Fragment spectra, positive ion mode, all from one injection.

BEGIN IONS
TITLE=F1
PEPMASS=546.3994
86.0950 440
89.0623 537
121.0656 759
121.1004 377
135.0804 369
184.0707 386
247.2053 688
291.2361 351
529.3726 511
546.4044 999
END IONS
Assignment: Losses from the precursor: NH3 to 529.3726. By mass alone: 86.0950 C5H12N+. Retention time: 260 s.

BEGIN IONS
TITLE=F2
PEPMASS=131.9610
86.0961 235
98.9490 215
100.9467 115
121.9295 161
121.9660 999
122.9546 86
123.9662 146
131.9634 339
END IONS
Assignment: Reads as inorganic or metal-containing ion. A better scan would help confirm this. (p = 0.72). Retention time: 368 s.

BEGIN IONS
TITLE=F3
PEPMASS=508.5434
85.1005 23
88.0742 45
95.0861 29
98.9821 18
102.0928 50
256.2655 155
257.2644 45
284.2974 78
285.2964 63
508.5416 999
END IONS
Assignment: C34H70NO+; most likely C34H69NO as [M+H]+. No structure assigned. Retention time: 336 s.

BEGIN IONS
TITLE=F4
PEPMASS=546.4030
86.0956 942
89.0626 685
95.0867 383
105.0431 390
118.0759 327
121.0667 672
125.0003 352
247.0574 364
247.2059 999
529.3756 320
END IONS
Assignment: Losses from the precursor: NH3 to 529.3756. By mass alone: 95.0867 C7H11+, 86.0956 C5H12N+. Retention time: 283 s.

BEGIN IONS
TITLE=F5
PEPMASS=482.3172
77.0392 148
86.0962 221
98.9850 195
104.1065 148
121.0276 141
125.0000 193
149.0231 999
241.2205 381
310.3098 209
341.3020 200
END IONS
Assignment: By mass alone: 104.1065 C5H14NO+, 86.0962 C5H12N+, 77.0392 C6H5+. Retention time: 252 s.

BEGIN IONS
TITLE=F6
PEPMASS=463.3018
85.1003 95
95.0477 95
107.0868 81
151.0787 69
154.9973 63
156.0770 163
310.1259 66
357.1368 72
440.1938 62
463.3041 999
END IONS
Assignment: By mass alone: 107.0868 C8H11+, 85.1003 C6H13+. Retention time: 270 s.

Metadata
Organism or sample type: Mus musculus
Instrument: maXis
Study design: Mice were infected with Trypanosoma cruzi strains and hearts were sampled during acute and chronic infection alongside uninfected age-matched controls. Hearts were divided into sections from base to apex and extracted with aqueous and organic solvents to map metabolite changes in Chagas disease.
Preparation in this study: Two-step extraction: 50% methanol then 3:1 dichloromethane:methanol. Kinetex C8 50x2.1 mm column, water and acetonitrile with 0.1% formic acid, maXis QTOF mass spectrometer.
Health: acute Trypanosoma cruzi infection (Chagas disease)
Material: heart tissue
Dataset: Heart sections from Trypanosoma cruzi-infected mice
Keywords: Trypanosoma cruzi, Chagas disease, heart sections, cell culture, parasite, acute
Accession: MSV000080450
